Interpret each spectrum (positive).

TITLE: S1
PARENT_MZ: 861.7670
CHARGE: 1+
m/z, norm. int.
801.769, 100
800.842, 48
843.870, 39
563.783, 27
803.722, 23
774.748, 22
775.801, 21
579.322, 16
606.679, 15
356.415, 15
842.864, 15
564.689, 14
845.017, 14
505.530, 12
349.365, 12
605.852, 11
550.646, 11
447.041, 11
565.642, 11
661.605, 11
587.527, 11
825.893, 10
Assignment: Best ion formula, uncertain: C53H101N2O6+. This ion alone may not settle the call. Observed at 27.3 min.

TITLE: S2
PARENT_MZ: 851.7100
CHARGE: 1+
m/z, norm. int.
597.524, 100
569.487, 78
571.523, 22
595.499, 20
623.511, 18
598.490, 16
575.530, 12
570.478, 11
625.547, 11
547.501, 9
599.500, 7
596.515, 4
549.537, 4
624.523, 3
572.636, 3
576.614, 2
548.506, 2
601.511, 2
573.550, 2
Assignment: Ion formula C53H96NaO6+; adduct and structure open. This scan alone may not settle the call. Observed at 27.4 min.

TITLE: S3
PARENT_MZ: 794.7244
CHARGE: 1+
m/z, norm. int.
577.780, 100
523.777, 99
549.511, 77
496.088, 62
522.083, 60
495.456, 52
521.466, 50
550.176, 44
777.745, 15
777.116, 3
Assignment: Best ion formula, uncertain: C49H96NO6+. Some main peaks are unassigned, so the spectrum may be mixed. Observed at 27.3 min.

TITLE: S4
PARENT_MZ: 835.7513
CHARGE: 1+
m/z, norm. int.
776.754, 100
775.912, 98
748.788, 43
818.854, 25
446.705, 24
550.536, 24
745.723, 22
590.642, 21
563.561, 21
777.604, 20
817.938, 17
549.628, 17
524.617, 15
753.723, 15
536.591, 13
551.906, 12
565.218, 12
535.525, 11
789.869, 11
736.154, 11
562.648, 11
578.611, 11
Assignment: Best ion formula, uncertain: C51H99N2O6+. This ion alone may not settle the call. Observed at 27.3 min.

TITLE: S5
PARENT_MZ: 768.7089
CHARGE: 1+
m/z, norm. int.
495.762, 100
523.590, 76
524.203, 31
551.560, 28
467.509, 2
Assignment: Best ion formula, uncertain: C47H94NO6+. This scan alone may not settle the call. Some main peaks are unassigned, so the spectrum may be mixed. Observed at 27.3 min.

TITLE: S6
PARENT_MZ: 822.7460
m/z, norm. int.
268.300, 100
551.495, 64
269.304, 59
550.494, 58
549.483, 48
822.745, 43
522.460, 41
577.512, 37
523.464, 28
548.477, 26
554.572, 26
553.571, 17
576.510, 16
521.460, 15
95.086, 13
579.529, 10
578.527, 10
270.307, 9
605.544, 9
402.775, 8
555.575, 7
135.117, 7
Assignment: Best ion formula, uncertain: C51H98NO6+. What was isolated is the M+2 isotope of that ion. Observed at 27.3 min.

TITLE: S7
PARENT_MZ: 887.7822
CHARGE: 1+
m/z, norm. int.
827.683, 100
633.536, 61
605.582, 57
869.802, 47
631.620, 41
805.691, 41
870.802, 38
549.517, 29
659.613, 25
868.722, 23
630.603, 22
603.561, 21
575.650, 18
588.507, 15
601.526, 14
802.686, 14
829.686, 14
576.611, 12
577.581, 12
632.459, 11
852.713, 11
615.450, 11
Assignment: Best ion formula, uncertain: C55H103N2O6+. This ion alone may not settle the call. Observed at 27.4 min.

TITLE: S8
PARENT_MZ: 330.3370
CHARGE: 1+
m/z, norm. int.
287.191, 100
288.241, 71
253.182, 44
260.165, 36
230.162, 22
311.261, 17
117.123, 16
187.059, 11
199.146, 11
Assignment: Best ion formula, uncertain: C20H44NO2+. Some main peaks are unassigned, so the spectrum may be mixed. Observed at 27.4 min.

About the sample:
Source: Homo sapiens
Instrument: LTQ Orbitrap Velos
Material: cells
Strain: HEK293T
Time: 48 h
Treatment: empty vector control (PLVX)
Dataset: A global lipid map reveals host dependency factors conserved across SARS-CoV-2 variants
Keywords: SARS-CoV-2, coronavirus, COVID-19, lipidomics, triacylglycerol, lipid droplets
Repository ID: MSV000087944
